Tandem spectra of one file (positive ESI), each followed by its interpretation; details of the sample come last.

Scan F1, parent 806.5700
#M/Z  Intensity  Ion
146.982  100  C2H5NaO4P+
623.501  48
86.096  42  C5H12N+
747.492  28  C41H73NaO8P+ (C3H9N lost)
806.563  21  C44H82NNaO8P+ (precursor)
81.070  11  C6H9+
601.520  11  C39H69O4+
95.086  10  C7H11+
109.101  5  C8H13+
83.086  4  C6H11+
Annotation: Ion C44H82NNaO8P+, likely [M+Na]+ of C44H82NO8P; structure open. Class: Glycerophospholipids. Estimated probability 0.82. Elutes at 7.7 min.

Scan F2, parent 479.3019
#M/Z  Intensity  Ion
479.302  100  C28H39N4O3+ (precursor)
112.112  19  C7H14N+
204.102  17  C12H14NO2+
129.139  16  C7H17N2+
359.244  16  C20H31N4O2+
131.049  16  C9H7O+
344.235  6  C22H32O3+•
98.096  6  C6H12N+
155.118  6  C8H15N2O+
188.106  6  C12H14NO+
Annotation: Ion C28H39N4O3+, likely [M+H]+ of C28H38N4O3; structure open. Estimated probability 0.70. Elutes at 2.4 min.
Chance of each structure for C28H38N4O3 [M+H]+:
COc1cc2c(NC3CCN(C)CC3)cc(-c3ccc(C)o3)nc2cc1OCCCN1CCCC1 (0.36)
O=C1CC(c2cccc(O)c2)NCCCNCCCCN(C(=O)C=Cc2ccccc2)CCCN1 (in silico) (0.04)
Cc1ccc(-c2cc(NCC3CCN(C)CC3)c3cc(O)c(OCCCN4CCCC4)cc3n2)o1 (0.03)
other (0.57)

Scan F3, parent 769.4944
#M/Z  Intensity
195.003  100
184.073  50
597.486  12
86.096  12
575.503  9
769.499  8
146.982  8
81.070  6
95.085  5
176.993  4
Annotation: Small ions: 95.085 C7H11+, 86.096 C5H12N+, 81.070 C6H9+. Elutes at 7.7 min.

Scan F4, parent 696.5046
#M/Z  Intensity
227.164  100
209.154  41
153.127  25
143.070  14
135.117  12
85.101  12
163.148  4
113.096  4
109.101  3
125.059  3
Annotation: Ranked ion formulas (unconfirmed): C39H70NO9+, score 0.85. Top candidate: [M+H]+ of C39H69NO9. If C39H70NO9+: fragments: 227.164 C13H23O3+, 209.154 C13H21O2+, 163.148 C12H19+, 153.127 C10H17O+, 143.070 C7H11O3+, 135.117 C10H15+, 85.101 C6H13+. Elutes at 6.6 min.

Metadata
Sample origin: Zea mays
Acquired on: Q-Exactive
Study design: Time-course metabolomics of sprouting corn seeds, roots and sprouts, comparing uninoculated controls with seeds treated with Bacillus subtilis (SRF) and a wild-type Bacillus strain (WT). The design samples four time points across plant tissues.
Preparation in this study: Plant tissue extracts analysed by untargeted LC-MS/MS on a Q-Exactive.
Time: time point T1
Treatment: uninoculated control
Material: root
Data set: Corn Time Laps II
Accession: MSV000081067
